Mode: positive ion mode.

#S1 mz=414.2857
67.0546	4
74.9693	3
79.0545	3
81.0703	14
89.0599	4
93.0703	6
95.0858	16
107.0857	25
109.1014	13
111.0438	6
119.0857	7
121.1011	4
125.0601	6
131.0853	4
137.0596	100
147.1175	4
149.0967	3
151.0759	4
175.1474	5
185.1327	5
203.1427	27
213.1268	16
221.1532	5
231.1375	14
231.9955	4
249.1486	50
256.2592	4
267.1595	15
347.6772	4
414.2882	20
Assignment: Low-mass fragments fit 119.0857 C9H11+, 109.1014 C8H13+, 107.0857 C8H11+, 95.0858 C7H11+, 81.0703 C6H9+. RT = 5.5 min

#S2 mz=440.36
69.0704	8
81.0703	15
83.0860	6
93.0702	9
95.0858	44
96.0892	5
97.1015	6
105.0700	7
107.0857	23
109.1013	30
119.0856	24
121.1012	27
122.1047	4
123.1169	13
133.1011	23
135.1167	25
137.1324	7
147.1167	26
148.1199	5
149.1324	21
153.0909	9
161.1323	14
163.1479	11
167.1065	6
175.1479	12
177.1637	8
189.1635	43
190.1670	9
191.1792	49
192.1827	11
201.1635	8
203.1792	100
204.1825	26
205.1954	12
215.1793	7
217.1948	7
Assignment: Low-mass fragments fit 147.1167 C11H15+, 135.1167 C10H15+, 121.1012 C9H13+, 109.1013 C8H13+, 95.0858 C7H11+. RT = 5.5 min

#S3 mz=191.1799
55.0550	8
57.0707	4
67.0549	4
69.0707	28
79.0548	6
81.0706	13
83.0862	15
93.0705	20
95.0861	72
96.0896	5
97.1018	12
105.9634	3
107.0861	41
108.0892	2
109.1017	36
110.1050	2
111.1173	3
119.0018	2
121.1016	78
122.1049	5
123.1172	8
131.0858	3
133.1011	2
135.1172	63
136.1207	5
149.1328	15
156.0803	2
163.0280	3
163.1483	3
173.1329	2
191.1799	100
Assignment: Low-mass fragments fit 135.1172 C10H15+, 121.1016 C9H13+, 109.1017 C8H13+, 107.0861 C8H11+, 95.0861 C7H11+. RT = 5.5 min

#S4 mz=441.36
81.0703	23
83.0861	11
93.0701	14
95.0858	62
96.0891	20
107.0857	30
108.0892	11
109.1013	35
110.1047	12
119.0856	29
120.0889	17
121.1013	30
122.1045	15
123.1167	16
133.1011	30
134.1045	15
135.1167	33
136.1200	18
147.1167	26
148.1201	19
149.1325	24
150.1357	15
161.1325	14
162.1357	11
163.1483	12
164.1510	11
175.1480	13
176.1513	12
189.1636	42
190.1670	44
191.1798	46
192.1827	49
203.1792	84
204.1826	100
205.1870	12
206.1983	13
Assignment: Low-mass fragments fit 135.1167 C10H15+, 121.1013 C9H13+, 109.1013 C8H13+, 107.0857 C8H11+, 95.0858 C7H11+. RT = 5.5 min

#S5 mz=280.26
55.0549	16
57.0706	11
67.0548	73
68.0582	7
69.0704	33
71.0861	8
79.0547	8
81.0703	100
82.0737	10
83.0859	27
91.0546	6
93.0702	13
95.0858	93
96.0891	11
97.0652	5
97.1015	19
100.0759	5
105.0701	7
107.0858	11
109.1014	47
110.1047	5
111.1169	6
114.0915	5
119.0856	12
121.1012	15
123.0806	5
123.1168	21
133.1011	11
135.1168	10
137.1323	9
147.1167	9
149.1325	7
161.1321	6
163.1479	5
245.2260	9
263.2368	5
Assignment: Low-mass fragments fit 79.0547 C6H7+, 71.0861 C5H11+, 69.0704 C5H9+, 67.0548 C5H7+, 55.0549 C4H7+. RT = 5.5 min

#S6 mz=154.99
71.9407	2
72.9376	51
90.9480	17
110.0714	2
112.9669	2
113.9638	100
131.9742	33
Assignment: Reads as inorganic or metal-containing ion. RT = 5.5 min

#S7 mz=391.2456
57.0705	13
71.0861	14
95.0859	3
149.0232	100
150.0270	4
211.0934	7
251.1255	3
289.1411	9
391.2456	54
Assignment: Low-mass fragments fit 71.0861 C5H11+, 57.0705 C4H9+. RT = 5.5 min

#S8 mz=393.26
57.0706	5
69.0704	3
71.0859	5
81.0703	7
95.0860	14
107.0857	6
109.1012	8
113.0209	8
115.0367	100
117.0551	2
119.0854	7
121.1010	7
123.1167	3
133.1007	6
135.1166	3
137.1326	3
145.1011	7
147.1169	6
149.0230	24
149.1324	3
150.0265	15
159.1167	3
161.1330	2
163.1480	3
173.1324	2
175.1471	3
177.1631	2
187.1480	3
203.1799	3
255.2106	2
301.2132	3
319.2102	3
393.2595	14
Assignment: Low-mass fragments fit 145.1011 C11H13+, 121.1010 C9H13+, 109.1012 C8H13+, 95.0860 C7H11+, 81.0703 C6H9+. RT = 5.5 min

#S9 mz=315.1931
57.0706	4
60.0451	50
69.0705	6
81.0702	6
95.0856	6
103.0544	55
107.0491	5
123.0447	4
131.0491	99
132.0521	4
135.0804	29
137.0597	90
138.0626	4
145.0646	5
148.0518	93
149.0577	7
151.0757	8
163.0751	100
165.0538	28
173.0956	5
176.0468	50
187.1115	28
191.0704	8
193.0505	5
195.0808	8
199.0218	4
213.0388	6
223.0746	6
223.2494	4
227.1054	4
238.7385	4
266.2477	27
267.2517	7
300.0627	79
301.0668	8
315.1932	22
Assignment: Low-mass fragments fit 151.0757 C9H11O2+, 135.0804 C9H11O+, 103.0544 C8H7+, 69.0705 C5H9+, 60.0451 C2H6NO+. RT = 5.5 min

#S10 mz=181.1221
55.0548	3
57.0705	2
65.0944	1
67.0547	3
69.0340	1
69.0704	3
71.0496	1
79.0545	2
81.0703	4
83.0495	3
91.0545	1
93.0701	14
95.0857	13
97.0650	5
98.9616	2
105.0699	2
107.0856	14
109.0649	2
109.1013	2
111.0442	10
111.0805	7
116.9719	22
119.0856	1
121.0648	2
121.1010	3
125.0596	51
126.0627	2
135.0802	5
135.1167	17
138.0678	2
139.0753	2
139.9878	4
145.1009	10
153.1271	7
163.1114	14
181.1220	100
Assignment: Low-mass fragments fit 135.1167 C10H15+, 125.0596 C7H9O2+, 107.0856 C8H11+, 95.0857 C7H11+, 93.0701 C7H9+. RT = 5.5 min

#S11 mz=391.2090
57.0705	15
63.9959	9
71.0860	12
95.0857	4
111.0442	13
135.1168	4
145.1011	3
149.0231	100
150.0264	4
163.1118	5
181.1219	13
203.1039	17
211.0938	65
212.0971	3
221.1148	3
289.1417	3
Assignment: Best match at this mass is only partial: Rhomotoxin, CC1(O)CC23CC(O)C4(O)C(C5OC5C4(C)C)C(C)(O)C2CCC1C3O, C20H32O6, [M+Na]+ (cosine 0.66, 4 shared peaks). Low-mass fragments fit 163.1118 C11H15O+, 149.0231 C8H5O3+, 111.0442 C6H7O2+, 71.0860 C5H11+, 57.0705 C4H9+. RT = 5.6 min

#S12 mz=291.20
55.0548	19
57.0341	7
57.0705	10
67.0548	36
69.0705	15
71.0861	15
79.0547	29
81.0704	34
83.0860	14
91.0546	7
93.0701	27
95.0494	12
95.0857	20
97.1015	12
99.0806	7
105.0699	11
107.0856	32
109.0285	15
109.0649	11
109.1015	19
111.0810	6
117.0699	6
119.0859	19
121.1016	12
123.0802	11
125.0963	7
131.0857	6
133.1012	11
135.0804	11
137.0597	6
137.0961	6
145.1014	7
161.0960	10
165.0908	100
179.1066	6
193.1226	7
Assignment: Low-mass fragments fit 81.0704 C6H9+, 79.0547 C6H7+, 69.0705 C5H9+, 67.0548 C5H7+, 55.0548 C4H7+. RT = 5.6 min

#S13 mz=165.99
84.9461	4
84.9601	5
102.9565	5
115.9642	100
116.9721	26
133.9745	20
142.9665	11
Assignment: Reads as inorganic or metal-containing ion. RT = 5.6 min

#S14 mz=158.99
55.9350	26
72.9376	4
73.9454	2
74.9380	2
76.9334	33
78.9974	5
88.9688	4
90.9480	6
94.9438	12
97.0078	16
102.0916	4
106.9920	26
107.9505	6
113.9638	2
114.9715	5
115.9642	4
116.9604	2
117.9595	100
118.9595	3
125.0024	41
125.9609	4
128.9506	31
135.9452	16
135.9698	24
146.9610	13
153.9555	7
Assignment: Reads as inorganic or metal-containing ion. RT = 5.7 min

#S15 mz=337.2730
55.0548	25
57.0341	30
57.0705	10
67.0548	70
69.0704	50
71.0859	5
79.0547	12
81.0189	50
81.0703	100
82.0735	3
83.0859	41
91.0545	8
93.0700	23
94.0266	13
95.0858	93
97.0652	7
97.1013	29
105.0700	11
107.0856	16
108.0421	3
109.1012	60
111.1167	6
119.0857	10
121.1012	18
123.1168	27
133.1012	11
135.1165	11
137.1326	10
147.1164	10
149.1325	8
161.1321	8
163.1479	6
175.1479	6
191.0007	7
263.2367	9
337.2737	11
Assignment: Low-mass fragments fit 109.1012 C8H13+, 95.0858 C7H11+, 81.0703 C6H9+, 69.0704 C5H9+, 67.0548 C5H7+. RT = 5.7 min

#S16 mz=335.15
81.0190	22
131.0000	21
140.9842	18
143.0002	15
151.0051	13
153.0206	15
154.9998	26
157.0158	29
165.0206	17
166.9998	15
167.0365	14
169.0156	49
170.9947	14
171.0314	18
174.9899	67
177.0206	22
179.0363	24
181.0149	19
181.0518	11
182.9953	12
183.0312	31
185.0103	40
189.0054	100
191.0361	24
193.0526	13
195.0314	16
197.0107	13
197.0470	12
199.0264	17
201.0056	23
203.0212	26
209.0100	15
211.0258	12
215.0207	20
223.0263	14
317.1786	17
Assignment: Likely nickel adduct ion: NiC16H27N3O+. RT = 5.7 min

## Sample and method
Organism: Euphorbiaceae
Mass spectrometer: Q-Exactive Plus
Preparation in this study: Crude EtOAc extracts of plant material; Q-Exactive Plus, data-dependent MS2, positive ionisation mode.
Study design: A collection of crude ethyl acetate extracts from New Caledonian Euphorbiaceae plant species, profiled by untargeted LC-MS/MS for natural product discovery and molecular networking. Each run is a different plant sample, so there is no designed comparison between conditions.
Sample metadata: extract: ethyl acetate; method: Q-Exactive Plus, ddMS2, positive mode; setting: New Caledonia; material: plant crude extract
Title: New Caledonian Euphorbiaceae part1
